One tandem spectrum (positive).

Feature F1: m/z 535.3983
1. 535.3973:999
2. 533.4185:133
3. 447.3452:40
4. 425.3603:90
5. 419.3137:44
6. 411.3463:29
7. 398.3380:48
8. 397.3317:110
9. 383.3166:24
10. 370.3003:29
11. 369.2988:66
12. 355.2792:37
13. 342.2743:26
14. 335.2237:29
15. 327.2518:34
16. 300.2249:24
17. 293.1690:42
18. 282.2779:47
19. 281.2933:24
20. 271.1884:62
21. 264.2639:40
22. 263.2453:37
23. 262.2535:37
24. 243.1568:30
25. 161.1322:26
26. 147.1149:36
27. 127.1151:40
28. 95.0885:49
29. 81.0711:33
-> Tentative composition C30H56NaO6+. RT = 660 s

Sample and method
Source given for the study: food metagenome
Mass spectrometer: maXis
Study design: Untargeted LC-MS/MS metabolomics of a plate of diverse complex food samples from the Global FoodOmics project. Each run is a different food item extracted with ethanol; no treatment comparison is designed.
Preparation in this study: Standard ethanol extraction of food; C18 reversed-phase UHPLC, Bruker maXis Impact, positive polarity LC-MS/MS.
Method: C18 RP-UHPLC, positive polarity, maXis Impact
Extract: ethanol
Material: food
Project: GFOP - Food - Plate9 complex
